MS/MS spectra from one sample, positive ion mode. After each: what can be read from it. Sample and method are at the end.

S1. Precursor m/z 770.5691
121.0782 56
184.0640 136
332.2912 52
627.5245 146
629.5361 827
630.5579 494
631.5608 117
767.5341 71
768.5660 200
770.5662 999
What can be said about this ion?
The ion is C43H81NO8P+. This scan alone may not settle the call. Elutes at 1284 s.

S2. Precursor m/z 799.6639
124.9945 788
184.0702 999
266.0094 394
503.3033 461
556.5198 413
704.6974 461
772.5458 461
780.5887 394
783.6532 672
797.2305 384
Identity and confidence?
Tentative composition C46H92N2O6P+. Elutes at 1294 s.

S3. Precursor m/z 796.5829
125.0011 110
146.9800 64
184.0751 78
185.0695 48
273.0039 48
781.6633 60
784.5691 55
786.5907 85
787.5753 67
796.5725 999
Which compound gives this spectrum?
Tentative composition C45H83NO8P+. Elutes at 1295 s.

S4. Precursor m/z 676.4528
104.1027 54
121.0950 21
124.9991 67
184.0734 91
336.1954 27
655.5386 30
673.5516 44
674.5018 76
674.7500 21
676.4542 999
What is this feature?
Tentative composition C35H67NO9P+. Elutes at 1298 s.

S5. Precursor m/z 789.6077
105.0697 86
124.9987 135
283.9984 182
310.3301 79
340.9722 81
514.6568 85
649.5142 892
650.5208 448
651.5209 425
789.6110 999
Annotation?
Fragments with one fitting formula: 105.0697 C8H9+. No formula scored well. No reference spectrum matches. Elutes at 1299 s.

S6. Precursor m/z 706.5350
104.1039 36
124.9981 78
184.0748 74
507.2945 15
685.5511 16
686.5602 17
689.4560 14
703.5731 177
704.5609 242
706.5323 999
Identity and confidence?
Tentative composition C38H77NO8P+. Elutes at 1309 s.

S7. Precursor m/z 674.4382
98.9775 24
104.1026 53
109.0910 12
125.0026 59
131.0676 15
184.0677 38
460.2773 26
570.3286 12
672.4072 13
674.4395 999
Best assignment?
A weak lead: PS 29:1, C35H66NO10P, [M+H-H2O]+. Elutes at 1339 s.

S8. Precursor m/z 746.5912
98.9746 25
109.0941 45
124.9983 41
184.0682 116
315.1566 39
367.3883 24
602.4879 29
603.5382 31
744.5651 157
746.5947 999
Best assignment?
Tentative composition C45H80NO7+. Elutes at 1354 s.

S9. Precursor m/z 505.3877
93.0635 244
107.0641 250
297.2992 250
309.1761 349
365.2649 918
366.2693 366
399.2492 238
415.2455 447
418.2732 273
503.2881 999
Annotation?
Tentative composition C31H53O5+. Much of the strong signal is not assigned to this ion. Elutes at 1364 s.

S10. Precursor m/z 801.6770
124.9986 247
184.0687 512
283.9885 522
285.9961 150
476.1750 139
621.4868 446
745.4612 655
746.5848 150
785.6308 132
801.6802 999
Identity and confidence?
Tentative composition C46H94N2O6P+. Elutes at 1382 s.

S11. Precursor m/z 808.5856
98.9824 59 H4O4P+
104.1037 103
124.9982 154 C2H6O4P+
146.9827 22 C4H4O4P+
184.0751 240 C12H10NO+
625.5020 38
627.5309 30 C41H71O4+
627.7499 20
750.5581 21
808.5829 999 C46H83NO8P+ (precursor)
Best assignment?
A weak lead: PC 38:5, C46H82NO8P, [M+H]+. Elutes at 1392 s.

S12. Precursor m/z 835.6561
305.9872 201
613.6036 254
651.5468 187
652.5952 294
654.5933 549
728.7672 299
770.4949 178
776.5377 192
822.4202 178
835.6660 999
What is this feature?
A weak lead: SM 42:2;O2, C47H93N2O6P, [M+Na]+. Another ion of the same compound would help confirm this. Elutes at 1406 s.

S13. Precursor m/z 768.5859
104.1055 25 C5H14NO+
124.9990 68 C2H6O4P+
184.0723 48 C5H15NO4P+
625.5179 99
626.5214 73 C37H73NO4P+
627.5309 166
628.5345 98
629.5472 20 C41H73O4+
766.5406 55
768.5854 999 C44H83NO7P+ (precursor)
Annotation?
Tentative composition C44H83NO7P+. This scan alone may not settle the call. Elutes at 1419 s.

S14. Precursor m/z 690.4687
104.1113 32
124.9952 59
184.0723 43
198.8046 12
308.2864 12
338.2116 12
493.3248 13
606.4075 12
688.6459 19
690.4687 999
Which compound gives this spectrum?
No formula scored well. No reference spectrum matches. Elutes at 1424 s.

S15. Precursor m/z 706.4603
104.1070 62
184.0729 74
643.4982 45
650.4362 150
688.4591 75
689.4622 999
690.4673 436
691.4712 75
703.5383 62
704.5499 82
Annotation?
Fragments with one fitting formula: 104.1070 C5H14NO+. Ranked ion formulas (unconfirmed): C36H69NO10P+ 0.10. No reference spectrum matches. Elutes at 1454 s.

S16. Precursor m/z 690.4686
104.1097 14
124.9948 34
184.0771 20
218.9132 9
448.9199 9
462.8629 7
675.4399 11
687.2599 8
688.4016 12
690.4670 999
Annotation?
A weak lead: PS O-30:2, C36H68NO9P, [M+H]+. Elutes at 1456 s.

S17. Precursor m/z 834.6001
104.0975 195
267.0586 131
313.7234 189
407.3264 113
506.5796 113
575.4869 128
652.6035 229 C44H78NO2+
776.5704 122
830.4525 131
834.5910 999 C48H85NO8P+ (precursor)
Annotation?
A weak lead: PC 40:6, C48H84NO8P, [M+H]+. This scan alone may not settle the call. Elutes at 1481 s.

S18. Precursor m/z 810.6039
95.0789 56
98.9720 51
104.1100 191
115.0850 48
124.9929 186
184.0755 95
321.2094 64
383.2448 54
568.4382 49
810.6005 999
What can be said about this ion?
Tentative composition C44H86NNaO8P+. Another ion of the same compound would help confirm this. Elutes at 1493 s.

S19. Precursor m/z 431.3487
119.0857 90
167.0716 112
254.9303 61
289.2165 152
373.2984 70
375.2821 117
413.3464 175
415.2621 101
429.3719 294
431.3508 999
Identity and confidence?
Fragments with one fitting formula: 119.0857 C9H11+. No formula scored well. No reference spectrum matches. Elutes at 1531 s.

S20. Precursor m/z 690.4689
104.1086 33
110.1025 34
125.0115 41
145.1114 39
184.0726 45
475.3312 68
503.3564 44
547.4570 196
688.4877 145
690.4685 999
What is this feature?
Tentative composition C36H69NO9P+. Elutes at 1534 s.

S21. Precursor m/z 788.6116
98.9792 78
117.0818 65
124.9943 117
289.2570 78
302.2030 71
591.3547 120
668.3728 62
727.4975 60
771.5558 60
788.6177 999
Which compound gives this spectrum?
Tentative composition C44H87NO8P+. Elutes at 1537 s.

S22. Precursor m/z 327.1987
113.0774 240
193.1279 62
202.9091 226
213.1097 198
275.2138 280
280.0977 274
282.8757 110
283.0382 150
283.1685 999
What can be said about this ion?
Tentative composition C14H31O8+. Another ion of the same compound would help confirm this. Much of the strong signal is not assigned to this ion. Elutes at 1539 s.

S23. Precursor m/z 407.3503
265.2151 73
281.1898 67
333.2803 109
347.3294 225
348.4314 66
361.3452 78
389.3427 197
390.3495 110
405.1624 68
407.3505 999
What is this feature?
Tentative composition C26H47O3+. Elutes at 1561 s.

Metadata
Species: Homo sapiens
MS platform: micrOTOF-Q II
Study design: Hospitalized patients with moderate or severe COVID-19 were enrolled in a randomized trial of chloroquine plus placebo versus chloroquine plus colchicine. Blood samples were profiled by LC-MS metabolomics to describe the clinical profile and systemic inflammation.
Clinical group: COVID-19 (SARS-CoV-2), hospitalized
Extract: acetonitrile-methanol (1:1)
Material: blood
Method: reverse phase C18, ESI positive, micrOTOF-Q II
Study: Randomized clinical trial for the treatment of moderate to severe cases of the disease caused by the new coronavirus-2019 with chloroquine and placebo versus chloroquine and colchicine
Tags: SARS-CoV-2, Covid-19, chloroquine, colchicine, CoronaMassKB
